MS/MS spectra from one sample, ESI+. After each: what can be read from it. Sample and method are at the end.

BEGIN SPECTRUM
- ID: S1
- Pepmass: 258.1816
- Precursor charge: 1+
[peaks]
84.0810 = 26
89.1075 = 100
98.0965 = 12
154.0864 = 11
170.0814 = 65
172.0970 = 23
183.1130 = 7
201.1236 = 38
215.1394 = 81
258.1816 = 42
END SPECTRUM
Tentative composition C12H24N3O3+. Elutes at 0.5 min.
Annotated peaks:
- 84.0810 = C5H10N+
- 89.1075 = C4H13N2+
- 98.0965 = C6H12N+
- 154.0864 = C8H12NO2+
- 170.0814 = C8H12NO3+
- 172.0970 = C8H14NO3+
- 183.1130 = C9H15N2O2+
- 201.1236 = C9H17N2O3+
- 215.1394 = C10H19N2O3+
- 258.1816 = precursor

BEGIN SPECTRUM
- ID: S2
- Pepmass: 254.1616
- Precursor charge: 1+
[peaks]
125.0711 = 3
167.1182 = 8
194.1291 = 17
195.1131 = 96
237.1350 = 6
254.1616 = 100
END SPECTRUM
[M+H]+ of C11H19N5O2; a weak lead is Verpacamide A, NC(N)=NCCCC1NC(=O)C2CCCN2C1=O or something close to it. Class: Carboxylic acids and derivatives. Elutes at 0.5 min.
Possible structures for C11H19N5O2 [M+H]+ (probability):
- Verpacamide A, NC(N)=NCCCC1NC(=O)C2CCCN2C1=O: 0.60
- none of these: 0.40
Annotated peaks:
- 167.1182 = C9H15N2O+
- 194.1291 = C10H16N3O+
- 195.1131 = C10H15N2O2+
- 237.1350 = C11H17N4O2+
- 254.1616 = precursor

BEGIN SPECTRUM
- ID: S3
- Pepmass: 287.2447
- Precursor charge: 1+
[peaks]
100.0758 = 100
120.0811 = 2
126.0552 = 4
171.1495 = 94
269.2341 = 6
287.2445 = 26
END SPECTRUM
Likely N1,N12-Diacetylspermine, CC(=O)NCCCNCCCCNCCCNC(C)=O (C14H30N4O2, [M+H]+). Class: Carboximidic acids and derivatives. Elutes at 0.5 min.
Possible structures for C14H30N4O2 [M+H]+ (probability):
- N1,N12-Diacetylspermine, CC(=O)NCCCNCCCCNCCCNC(C)=O: 0.72
- none of these: 0.28
Annotated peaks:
- 100.0758 = C5H10NO+
- 171.1495 = C9H19N2O+
- 269.2341 = C14H29N4O+
- 287.2445 = precursor

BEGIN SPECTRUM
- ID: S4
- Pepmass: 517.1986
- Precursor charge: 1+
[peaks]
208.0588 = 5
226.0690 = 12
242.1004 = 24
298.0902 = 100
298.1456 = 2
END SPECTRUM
Likely formula C20H34N2O12 ([M+Na]+, ion C20H34N2NaO12+). Elutes at 0.6 min.
Annotated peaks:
- 208.0588 = C8H11NNaO4+
- 226.0690 = C8H13NNaO5+
- 242.1004 = C9H17NNaO5+
- 298.0902 = C11H17NNaO7+

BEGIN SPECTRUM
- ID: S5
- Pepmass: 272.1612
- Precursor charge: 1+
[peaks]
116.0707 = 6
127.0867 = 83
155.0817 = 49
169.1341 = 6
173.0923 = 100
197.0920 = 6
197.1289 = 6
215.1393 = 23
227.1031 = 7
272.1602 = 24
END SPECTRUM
[M+H]+ of C12H21N3O4; a weak lead is Gly-Pro-Val, CC(C)C(NC(=O)C1CCCN1C(=O)CN)C(=O)O or something close to it. Class: Polypeptides. Elutes at 0.6 min.
Possible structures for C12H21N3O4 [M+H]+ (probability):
- Gly-Pro-Val, CC(C)C(NC(=O)C1CCCN1C(=O)CN)C(=O)O: 0.54
- none of these: 0.46
Annotated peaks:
- 116.0707 = C5H10NO2+
- 127.0867 = C6H11N2O+
- 155.0817 = C7H11N2O2+
- 169.1341 = C9H17N2O+
- 173.0923 = C7H13N2O3+
- 197.0920 = C9H13N2O3+
- 197.1289 = C10H17N2O2+
- 215.1393 = C10H19N2O3+
- 227.1031 = C10H15N2O4+
- 272.1602 = precursor

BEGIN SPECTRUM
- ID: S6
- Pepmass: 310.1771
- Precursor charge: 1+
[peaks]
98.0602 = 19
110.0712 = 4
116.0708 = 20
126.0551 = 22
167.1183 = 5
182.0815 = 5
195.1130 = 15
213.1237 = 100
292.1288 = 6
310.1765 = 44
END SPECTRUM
[M+H]+ of C15H23N3O4; probably Pro-Pro-Pro, O=C(O)C1CCCN1C(=O)C1CCCN1C(=O)C1CCCN1 or a near isomer. Class: Polypeptides. Elutes at 0.6 min.
Possible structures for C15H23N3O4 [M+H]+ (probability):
- Pro-Pro-Pro, O=C(O)C1CCCN1C(=O)C1CCCN1C(=O)C1CCCN1: 0.77
- none of these: 0.23
Annotated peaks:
- 98.0602 = C5H8NO+
- 110.0712 = C5H8N3+
- 116.0708 = C5H10NO2+
- 126.0551 = C6H8NO2+
- 167.1183 = C9H15N2O+
- 182.0815 = C9H12NO3+
- 195.1130 = C10H15N2O2+
- 213.1237 = C10H17N2O3+
- 310.1765 = precursor

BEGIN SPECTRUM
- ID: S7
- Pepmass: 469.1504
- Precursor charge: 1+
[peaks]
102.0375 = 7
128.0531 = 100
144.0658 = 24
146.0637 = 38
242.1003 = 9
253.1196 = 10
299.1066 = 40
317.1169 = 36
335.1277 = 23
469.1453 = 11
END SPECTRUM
Fragments with one fitting formula: 144.0658 C6H10NO3+. No confident formula. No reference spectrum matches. Elutes at 0.6 min.

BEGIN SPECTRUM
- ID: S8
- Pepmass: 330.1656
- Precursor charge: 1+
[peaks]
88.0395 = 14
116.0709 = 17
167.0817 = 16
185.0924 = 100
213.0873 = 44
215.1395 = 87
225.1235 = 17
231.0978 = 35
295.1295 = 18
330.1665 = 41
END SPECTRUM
[M+H]+ of C14H23N3O6; probably Asp-Pro-Val, CC(C)C(NC(=O)C1CCCN1C(=O)C(N)CC(=O)O)C(=O)O or a near isomer. Class: Carboxylic acids and derivatives. Elutes at 0.6 min.
Possible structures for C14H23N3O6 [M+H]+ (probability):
- Asp-Pro-Val, CC(C)C(NC(=O)C1CCCN1C(=O)C(N)CC(=O)O)C(=O)O: 0.74
- none of these: 0.26
Annotated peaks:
- 88.0395 = C3H6NO2+
- 116.0709 = C5H10NO2+
- 167.0817 = C8H11N2O2+
- 185.0924 = C8H13N2O3+
- 213.0873 = C9H13N2O4+
- 215.1395 = C10H19N2O3+
- 225.1235 = C11H17N2O3+
- 231.0978 = C9H15N2O5+
- 295.1295 = C14H19N2O5+
- 330.1665 = precursor

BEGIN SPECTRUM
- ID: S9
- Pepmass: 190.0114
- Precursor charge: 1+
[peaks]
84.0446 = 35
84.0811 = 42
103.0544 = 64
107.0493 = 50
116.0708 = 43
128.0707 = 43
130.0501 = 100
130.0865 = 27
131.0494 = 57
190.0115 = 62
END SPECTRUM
No confident formula. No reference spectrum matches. Elutes at 0.6 min.

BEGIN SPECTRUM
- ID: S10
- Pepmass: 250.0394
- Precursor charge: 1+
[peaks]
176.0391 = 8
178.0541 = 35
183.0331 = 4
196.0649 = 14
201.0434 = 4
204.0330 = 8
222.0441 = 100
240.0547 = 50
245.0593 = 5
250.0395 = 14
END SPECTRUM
Reads as calcium adduct ion (CaC10H12NO4+). Elutes at 0.6 min.

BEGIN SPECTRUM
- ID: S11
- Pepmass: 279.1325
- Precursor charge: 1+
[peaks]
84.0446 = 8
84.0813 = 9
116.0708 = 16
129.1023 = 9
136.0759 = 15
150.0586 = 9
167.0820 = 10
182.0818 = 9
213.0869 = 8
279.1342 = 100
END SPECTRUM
Likely formula C14H18N2O4 ([M+H]+, ion C14H19N2O4+). Class: Carboxylic acids and derivatives. Elutes at 0.6 min.
Possible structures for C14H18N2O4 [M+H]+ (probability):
- tyrosyl-proline, NC(Cc1ccc(O)cc1)C(=O)N1CCCC1C(=O)O: 0.30
- prolyltyrosine, O=C(O)C(Cc1ccc(O)cc1)NC(=O)C1CCCN1: 0.03
- none of these: 0.67
Annotated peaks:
- 84.0446 = C4H6NO+
- 84.0813 = C5H10N+
- 116.0708 = C5H10NO2+
- 129.1023 = C6H13N2O+
- 136.0759 = C8H10NO+
- 167.0820 = C8H11N2O2+
- 182.0818 = C9H12NO3+
- 213.0869 = C9H13N2O4+
- 279.1342 = precursor

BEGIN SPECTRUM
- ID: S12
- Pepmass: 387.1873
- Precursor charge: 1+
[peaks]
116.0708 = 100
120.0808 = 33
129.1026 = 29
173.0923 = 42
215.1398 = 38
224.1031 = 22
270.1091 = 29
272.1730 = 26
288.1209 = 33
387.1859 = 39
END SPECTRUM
[M+H]+ of C16H26N4O7; a weak lead is Asp-Val-Gly-Pro, CC(C)C(NC(=O)C(N)CC(=O)O)C(=O)NCC(=O)N1CCCC1C(=O)O or something close to it. Elutes at 0.6 min.
Annotated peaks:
- 116.0708 = C5H10NO2+
- 120.0808 = C8H10N+
- 129.1026 = C6H13N2O+
- 173.0923 = C7H13N2O3+
- 215.1398 = C10H19N2O3+
- 224.1031 = C10H14N3O3+
- 270.1091 = C11H16N3O5+
- 387.1859 = precursor

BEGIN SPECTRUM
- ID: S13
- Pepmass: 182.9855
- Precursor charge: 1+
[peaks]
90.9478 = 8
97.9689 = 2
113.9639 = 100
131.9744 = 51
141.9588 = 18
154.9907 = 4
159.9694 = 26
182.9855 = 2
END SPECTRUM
Likely inorganic or metal-containing ion. Elutes at 0.7 min.

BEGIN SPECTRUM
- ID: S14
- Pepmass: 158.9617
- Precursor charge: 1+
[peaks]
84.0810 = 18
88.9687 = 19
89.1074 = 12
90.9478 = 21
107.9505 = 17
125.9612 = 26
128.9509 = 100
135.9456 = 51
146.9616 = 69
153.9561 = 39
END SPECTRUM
Likely inorganic or metal-containing ion. Elutes at 0.7 min.

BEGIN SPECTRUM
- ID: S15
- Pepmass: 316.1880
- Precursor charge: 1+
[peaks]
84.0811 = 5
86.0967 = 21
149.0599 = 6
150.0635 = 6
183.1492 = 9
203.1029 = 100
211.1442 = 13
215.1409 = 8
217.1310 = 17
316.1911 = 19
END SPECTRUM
[M+H]+ of C14H25N3O5; a weak lead is Ile-Pro-Ser, CCC(C)C(N)C(=O)N1CCCC1C(=O)NC(CO)C(=O)O or something close to it. Class: Polypeptides. Elutes at 0.7 min.
Possible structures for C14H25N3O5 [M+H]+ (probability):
- Ile-Pro-Ser, CCC(C)C(N)C(=O)N1CCCC1C(=O)NC(CO)C(=O)O: 0.25
- Leu-Pro-Ser, CC(C)CC(N)C(=O)N1CCCC1C(=O)NC(CO)C(=O)O: 0.20
- none of these: 0.55
Annotated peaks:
- 84.0811 = C5H10N+
- 86.0967 = C5H12N+
- 149.0599 = C9H9O2+
- 183.1492 = C10H19N2O+
- 203.1029 = C8H15N2O4+
- 211.1442 = C11H19N2O2+

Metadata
Source: Bacillus subtilis
MS platform: Q Exactive
Project: Bacillus-Fungus interaction IV
Accession: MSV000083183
